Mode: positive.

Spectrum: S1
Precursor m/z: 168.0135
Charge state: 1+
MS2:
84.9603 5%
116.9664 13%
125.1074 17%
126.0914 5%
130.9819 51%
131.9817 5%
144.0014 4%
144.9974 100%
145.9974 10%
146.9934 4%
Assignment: Reads as inorganic or metal-containing ion. A better scan would help confirm this. Confidence 0.78. Retention time: 0.5 min.

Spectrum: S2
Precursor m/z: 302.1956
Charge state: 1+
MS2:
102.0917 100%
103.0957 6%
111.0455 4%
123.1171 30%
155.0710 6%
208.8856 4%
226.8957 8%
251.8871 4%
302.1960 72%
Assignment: Tentatively CC1(C)CC(OC(=O)CCC(=O)O)CC(C)(C)N1CCO (C15H27NO5, [M+H]+). Confidence 0.63. Retention time: 0.8 min.
Assigned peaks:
  102.0917 = C5H12NO+
  111.0455 = C6H7O2+
  123.1171 = C9H15+
  302.1960 = C15H28NO5+ precursor
Possible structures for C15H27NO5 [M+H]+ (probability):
  CC1(C)CC(OC(=O)CCC(=O)O)CC(C)(C)N1CCO: 63%
  CC1(C)CC(O)CC(C)(C)N1CCOC(=O)CCC(=O)O: 5%
  CCON1C(C)(C)CC(OC(=O)CCC(=O)O)CC1(C)C: 4%
  CC(O)N1C(C)(C)CC(OC(=O)CCC(=O)O)CC1(C)C: 3%
  not listed: 25%

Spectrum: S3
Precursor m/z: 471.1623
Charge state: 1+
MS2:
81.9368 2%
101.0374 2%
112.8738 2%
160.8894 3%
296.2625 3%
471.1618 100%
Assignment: Best ion formula, uncertain: C20H32KO10+. This ion alone may not settle the call. Retention time: 0.7 min.

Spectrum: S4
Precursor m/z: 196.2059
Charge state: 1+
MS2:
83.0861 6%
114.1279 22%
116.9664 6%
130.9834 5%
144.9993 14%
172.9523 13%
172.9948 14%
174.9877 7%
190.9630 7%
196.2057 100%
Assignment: Tentatively N,N-Dicyclohexylmethylamine, CN(C1CCCCC1)C1CCCCC1 or a related isomer (C13H25N, [M+H]+). Retention time: 0.7 min.

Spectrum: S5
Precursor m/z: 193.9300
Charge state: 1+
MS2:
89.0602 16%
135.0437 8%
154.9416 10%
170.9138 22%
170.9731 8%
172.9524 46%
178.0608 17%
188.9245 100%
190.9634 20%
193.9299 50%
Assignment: Probably not a sample metabolite as such: iron adduct ion, FeC3H5NO3Cl+. Confidence 0.96. Retention time: 0.4 min.

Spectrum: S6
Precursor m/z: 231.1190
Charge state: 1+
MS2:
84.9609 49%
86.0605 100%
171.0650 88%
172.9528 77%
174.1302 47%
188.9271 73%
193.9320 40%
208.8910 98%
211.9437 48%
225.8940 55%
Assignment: Best ion formula, uncertain: C9H20NaO5+. A better scan would help confirm this. Retention time: 0.4 min.

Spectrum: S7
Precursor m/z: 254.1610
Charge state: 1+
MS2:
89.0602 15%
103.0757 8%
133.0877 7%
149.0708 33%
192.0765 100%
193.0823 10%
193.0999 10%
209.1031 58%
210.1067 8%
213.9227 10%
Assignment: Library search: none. Formula: undetermined. Precursor loses C2H7N to 209.1031. Low-mass fragments fit 89.0602 C4H9O2+. Retention time: 0.6 min.

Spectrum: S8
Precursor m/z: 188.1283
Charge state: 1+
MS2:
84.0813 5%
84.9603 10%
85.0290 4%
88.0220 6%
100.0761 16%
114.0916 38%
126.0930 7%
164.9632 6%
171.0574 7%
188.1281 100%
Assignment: Best ion formula, uncertain: C9H18NO3+. Confidence 0.75. Retention time: 0.4 min.
Assigned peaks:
  84.0813 = C5H10N+
  85.0290 = C4H5O2+
  100.0761 = C5H10NO+ loss of C4H8O2
  114.0916 = C6H12NO+ loss of C3H6O2
  126.0930 = C7H12NO+ loss of C2H6O2
  188.1281 = C9H18NO3+ precursor

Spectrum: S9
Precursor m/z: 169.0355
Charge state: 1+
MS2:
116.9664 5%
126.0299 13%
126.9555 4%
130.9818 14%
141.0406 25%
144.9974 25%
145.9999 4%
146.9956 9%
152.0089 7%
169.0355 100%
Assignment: Tentatively Uric acid, O=c1[nH]c(=O)c2[nH]c(O)nc2[nH]1 or a related isomer (C5H4N4O3, [M+H]+). Retention time: 0.4 min.

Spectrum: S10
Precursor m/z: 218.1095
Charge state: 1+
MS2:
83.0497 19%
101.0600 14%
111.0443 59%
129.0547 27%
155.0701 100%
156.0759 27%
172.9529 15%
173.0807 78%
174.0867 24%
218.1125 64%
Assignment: Tentatively Lactone G (AA-DEG), O=C1CCCCC(=O)OCCOCCO1 (C10H16O5, [M+H]+). The selected precursor is its M+1 isotope peak. Confidence 0.56. Retention time: 0.5 min.

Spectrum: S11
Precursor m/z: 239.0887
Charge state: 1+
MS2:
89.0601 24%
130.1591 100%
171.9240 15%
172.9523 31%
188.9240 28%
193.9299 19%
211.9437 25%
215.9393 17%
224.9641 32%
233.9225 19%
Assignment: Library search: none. Formula: undetermined. Low-mass fragments fit 89.0601 C4H9O2+. Retention time: 0.4 min.

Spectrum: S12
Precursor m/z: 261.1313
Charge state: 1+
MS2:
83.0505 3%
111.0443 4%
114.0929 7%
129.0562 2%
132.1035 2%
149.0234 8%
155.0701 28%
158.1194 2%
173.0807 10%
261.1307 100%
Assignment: Probably not a sample metabolite as such: magnesium adduct ion, MgC12H19N3O2+. Confidence 0.65. Retention time: 0.7 min.

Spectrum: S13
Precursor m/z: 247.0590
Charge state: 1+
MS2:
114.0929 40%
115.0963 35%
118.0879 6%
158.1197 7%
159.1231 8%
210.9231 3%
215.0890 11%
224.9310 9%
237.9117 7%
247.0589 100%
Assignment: Best ion formula, uncertain: C9H12KN4O2+. This ion alone may not settle the call. Retention time: 0.6 min.

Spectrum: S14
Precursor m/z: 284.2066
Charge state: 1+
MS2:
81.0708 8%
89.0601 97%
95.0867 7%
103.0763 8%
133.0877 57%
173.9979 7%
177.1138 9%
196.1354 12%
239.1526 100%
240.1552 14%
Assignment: Tentatively 3,6,9,12,15-Pentaoxaheptadecan-1-ol, CCOCCOCCOCCOCCOCCO (C12H26O6, [M+NH4]+). Confidence 0.53. Retention time: 0.8 min.
Assigned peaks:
  81.0708 = C6H9+
  89.0601 = C4H9O2+
  95.0867 = C7H11+
  103.0763 = C5H11O2+
  196.1354 = C11H18NO2+ loss of CH12O4
  239.1526 = C10H23O6+ loss of C2H7N
Possible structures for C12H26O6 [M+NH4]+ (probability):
  3,6,9,12,15-Pentaoxaheptadecan-1-ol, CCOCCOCCOCCOCCOCCO: 53%
  not listed: 47%

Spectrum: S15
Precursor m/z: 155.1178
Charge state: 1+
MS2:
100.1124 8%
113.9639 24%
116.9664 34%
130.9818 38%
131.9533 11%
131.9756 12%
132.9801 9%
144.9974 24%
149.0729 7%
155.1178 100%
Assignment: Likely formula C8H14N2O ([M+H]+, ion C8H15N2O+). Some main peaks are unassigned, so the spectrum may be mixed. Retention time: 0.5 min.

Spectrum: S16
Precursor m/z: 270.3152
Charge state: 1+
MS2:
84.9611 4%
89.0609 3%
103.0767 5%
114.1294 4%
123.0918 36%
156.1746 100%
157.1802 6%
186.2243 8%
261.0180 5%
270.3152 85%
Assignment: Best ion formula, uncertain: C18H40N+. Confidence 0.60. Retention time: 0.4 min.
Assigned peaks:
  114.1294 = C7H16N+
  156.1746 = C10H22N+
  186.2243 = C12H28N+ loss of C6H12
  270.3152 = C18H40N+ precursor
Possible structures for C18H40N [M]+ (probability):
  dihexyl(dipropyl)azanium, CCCCCC[N+](CCC)(CCC)CCCCCC: 27%
  not listed: 73%

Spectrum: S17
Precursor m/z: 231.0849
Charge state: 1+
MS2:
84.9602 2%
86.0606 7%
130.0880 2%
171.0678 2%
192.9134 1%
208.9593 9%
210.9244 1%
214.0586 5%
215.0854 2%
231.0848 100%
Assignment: Best ion formula, uncertain: C9H12N4NaO2+. This ion alone may not settle the call. Retention time: 0.5 min.

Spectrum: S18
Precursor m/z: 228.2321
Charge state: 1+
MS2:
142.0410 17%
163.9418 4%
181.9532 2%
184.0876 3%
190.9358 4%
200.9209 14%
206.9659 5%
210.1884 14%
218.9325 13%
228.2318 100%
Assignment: Best ion formula, uncertain: C14H30NO+. A better scan would help confirm this. Retention time: 0.8 min.

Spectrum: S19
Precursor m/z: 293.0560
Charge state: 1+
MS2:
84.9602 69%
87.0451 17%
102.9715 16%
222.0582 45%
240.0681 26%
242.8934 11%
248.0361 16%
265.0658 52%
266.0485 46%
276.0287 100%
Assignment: Probably not a sample metabolite as such: iron adduct ion, FeC10H18N2O3Na+. Confidence 0.80. Retention time: 0.7 min.

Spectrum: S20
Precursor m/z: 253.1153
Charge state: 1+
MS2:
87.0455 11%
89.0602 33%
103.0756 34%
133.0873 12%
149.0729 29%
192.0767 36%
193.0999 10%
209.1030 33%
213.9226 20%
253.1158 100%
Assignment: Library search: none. Formula: undetermined. Low-mass fragments fit 89.0602 C4H9O2+, 87.0455 C4H7O2+. Retention time: 0.6 min.

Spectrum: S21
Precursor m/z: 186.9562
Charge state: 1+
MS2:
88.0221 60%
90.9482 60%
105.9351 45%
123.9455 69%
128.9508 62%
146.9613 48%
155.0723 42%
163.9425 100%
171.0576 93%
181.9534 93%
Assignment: Reads as inorganic or metal-containing ion. Confidence 0.80. Retention time: 0.6 min.

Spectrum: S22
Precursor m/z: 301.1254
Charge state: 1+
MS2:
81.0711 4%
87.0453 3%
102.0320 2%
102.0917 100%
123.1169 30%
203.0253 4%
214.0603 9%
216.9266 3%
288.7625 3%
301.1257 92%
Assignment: Best ion formula, uncertain: C13H18N4NaO3+. This ion alone may not settle the call. Confidence 0.54. Retention time: 0.8 min.
Assigned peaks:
  102.0917 = C5H12NO+
  301.1257 = C13H18N4NaO3+ precursor

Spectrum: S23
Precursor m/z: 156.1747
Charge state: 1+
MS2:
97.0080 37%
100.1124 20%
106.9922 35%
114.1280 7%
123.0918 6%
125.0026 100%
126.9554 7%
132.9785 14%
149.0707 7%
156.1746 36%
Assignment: Composition C10H22N+; not identified further. Some main peaks are unassigned, so the spectrum may be mixed. Retention time: 0.6 min.

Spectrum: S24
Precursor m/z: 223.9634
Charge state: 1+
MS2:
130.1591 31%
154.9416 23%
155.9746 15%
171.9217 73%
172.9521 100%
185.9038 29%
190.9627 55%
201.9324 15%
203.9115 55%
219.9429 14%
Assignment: Reads as inorganic or metal-containing ion. Confidence 0.80. Retention time: 0.3 min.

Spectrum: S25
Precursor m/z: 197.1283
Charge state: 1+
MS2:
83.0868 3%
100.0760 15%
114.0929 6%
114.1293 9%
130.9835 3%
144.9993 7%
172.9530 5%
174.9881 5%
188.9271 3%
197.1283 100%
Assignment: Best ion formula, uncertain: C10H17N2O2+. Confidence 0.81. Retention time: 0.4 min.
Assigned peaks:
  83.0868 = C6H11+
  100.0760 = C5H10NO+ loss of C5H7NO
  114.0929 = C6H12NO+ loss of C4H5NO
  114.1293 = C7H16N+ loss of C3HNO2
  197.1283 = C10H17N2O2+ precursor

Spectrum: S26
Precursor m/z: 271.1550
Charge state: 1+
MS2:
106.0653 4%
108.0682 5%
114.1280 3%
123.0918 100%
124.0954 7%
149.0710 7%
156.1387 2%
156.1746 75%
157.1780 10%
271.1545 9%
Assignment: Best ion formula, uncertain: C15H19N4O+. Confidence 0.70. Retention time: 0.7 min.
Assigned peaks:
  123.0918 = C7H11N2+
  149.0710 = C8H9N2O+
  271.1545 = C15H19N4O+ precursor
Possible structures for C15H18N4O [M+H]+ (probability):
  1,3-bis(5-amino-2-methylphenyl)urea, Cc1ccc(N)cc1NC(=O)Nc1cc(N)ccc1C: 45%
  1,3-bis(3-amino-4-methylphenyl)urea, Cc1ccc(NC(=O)Nc2ccc(C)c(N)c2)cc1N: 5%
  1,3-bis(3-amino-2-methylphenyl)urea, Cc1c(N)cccc1NC(=O)Nc1cccc(N)c1C: 3%
  not listed: 47%

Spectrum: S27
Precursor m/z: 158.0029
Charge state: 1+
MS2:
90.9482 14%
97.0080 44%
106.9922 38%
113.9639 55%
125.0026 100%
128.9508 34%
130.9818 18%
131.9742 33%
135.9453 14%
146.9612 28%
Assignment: Reads as inorganic or metal-containing ion. Confidence 0.80. Retention time: 0.4 min.

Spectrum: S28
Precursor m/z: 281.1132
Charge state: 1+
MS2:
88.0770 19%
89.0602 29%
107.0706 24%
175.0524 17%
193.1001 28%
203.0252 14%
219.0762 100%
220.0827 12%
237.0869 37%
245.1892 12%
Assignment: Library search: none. Formula candidates: C13H17N2O5+, score 0.59. The first would be C13H16N2O5 as [M+H]+. If C13H17N2O5+: main product ions: 237.0869 C11H13N2O4+, 219.0762 C11H11N2O3+, 193.1001 C10H13N2O2+, 175.0524 C9H7N2O2+, 107.0706 C4H11O3+, 89.0602 C4H9O2+, 88.0770 C4H10NO+. Retention time: 0.8 min.

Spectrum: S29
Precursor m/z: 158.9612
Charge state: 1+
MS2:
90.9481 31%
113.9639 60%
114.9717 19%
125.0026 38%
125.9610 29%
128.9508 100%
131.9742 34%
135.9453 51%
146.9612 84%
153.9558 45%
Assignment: Reads as inorganic or metal-containing ion. Confidence 0.80. Retention time: 0.7 min.

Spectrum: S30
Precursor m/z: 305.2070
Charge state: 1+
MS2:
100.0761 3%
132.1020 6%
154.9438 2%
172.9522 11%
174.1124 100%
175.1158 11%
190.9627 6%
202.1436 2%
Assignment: Best ion formula, uncertain: C14H29N2O5+. Confidence 0.55. Retention time: 0.4 min.
Assigned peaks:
  132.1020 = C6H14NO2+
  174.1124 = C8H16NO3+

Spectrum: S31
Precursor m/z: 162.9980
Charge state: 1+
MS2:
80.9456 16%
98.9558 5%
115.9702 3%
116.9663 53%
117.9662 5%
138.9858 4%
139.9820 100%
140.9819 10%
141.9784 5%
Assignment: Reads as inorganic or metal-containing ion. Confidence 0.80. Retention time: 0.9 min.

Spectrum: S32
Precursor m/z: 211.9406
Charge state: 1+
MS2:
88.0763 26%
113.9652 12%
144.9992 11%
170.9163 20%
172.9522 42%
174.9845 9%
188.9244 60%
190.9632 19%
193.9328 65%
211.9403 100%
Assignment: Probably not a sample metabolite as such: iron adduct ion, FeC3H7NO4Cl+. Confidence 0.87. Retention time: 0.4 min.

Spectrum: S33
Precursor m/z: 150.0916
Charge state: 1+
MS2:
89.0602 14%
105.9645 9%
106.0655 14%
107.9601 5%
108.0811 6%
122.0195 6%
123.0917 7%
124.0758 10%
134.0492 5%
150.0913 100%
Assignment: Likely formula C9H11NO ([M+H]+, ion C9H12NO+). Retention time: 0.5 min.

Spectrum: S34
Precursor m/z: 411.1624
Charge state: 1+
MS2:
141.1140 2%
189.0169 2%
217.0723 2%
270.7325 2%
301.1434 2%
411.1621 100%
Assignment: Best ion formula, uncertain: C18H28NaO9+. This ion alone may not settle the call. Confidence 0.83. Retention time: 0.5 min.
Assigned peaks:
  217.0723 = C9H13O6+
  301.1434 = C16H22NaO4+
  411.1621 = C18H28NaO9+ precursor

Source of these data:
Organism: Homo sapiens
Instrument: Q Exactive
Preparation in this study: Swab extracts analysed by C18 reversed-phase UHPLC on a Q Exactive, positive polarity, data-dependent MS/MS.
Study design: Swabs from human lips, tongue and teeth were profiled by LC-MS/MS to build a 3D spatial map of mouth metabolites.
Method: C18 RP-UHPLC, Q Exactive, positive mode
Material: mouth swab
Dataset: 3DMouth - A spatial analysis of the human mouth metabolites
Keywords: Human, Swab, Mouth, Teeth
